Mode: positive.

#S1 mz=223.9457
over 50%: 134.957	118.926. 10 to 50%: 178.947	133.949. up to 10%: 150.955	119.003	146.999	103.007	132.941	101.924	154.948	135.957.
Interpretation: Likely inorganic or metal-containing ion. Retention time: 0.4 min.

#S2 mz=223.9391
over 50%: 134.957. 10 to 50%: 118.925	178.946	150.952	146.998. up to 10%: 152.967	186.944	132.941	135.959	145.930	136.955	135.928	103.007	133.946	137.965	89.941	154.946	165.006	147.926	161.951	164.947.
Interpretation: Likely inorganic or metal-containing ion. Retention time: 0.5 min.

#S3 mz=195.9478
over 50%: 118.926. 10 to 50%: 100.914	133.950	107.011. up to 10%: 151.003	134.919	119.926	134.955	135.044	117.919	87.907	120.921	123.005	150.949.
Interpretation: Likely inorganic or metal-containing ion. Retention time: 0.5 min.

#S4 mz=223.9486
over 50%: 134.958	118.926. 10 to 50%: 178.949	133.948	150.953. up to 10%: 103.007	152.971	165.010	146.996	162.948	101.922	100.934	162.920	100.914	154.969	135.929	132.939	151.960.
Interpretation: Likely inorganic or metal-containing ion. Retention time: 0.8 min.

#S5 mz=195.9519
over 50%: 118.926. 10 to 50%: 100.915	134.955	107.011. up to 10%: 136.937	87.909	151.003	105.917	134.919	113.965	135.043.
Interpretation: Likely inorganic or metal-containing ion. Retention time: 0.8 min.

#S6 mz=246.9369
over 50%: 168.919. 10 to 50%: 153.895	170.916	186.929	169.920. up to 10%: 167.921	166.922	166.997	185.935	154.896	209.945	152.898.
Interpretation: Likely inorganic or metal-containing ion. Retention time: 0.9 min.

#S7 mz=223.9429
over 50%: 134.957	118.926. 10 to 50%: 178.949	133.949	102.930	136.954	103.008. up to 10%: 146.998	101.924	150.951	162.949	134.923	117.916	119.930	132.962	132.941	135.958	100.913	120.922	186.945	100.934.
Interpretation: Likely inorganic or metal-containing ion. Retention time: 0.9 min.

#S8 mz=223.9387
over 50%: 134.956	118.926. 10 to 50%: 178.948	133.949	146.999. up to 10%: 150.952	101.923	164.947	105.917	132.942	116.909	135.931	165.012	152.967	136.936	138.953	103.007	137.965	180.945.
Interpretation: Likely inorganic or metal-containing ion. Retention time: 1.0 min.

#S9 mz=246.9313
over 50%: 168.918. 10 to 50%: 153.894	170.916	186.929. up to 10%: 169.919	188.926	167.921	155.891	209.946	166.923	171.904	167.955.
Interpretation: Likely inorganic or metal-containing ion. Retention time: 1.3 min.

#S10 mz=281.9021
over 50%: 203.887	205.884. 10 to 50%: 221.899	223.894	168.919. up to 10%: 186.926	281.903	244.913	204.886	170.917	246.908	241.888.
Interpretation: Likely inorganic or metal-containing ion. Retention time: 1.7 min.

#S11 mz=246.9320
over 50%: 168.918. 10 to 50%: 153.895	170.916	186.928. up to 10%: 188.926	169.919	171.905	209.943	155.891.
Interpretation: Likely inorganic or metal-containing ion. Retention time: 1.8 min.

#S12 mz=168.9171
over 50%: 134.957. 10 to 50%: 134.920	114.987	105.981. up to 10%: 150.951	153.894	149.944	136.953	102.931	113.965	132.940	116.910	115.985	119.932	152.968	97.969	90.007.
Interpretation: Likely inorganic or metal-containing ion. Retention time: 1.8 min.

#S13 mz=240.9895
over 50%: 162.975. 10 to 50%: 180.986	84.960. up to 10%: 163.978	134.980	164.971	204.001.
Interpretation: Likely inorganic or metal-containing ion. Retention time: 2.0 min.

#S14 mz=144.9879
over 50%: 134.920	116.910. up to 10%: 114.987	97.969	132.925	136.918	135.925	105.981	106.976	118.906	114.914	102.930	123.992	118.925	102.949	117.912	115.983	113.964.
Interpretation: Likely inorganic or metal-containing ion. Retention time: 2.5 min.

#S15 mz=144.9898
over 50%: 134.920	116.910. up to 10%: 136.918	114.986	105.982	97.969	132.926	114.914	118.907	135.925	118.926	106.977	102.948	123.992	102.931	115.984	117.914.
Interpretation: Likely inorganic or metal-containing ion. Retention time: 3.2 min.

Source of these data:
Organism: Nostoc calcicola
Mass spectrometer: impact
Preparation in this study: Cyanobacterial extracts fractionated by activity-guided chromatography; bioactive fractions analysed by LC-HRMS/MS (Bruker impact QTOF) and GNPS dereplication.
This injection: fraction: BB7
Project: Fractionation of strain 142 and 5
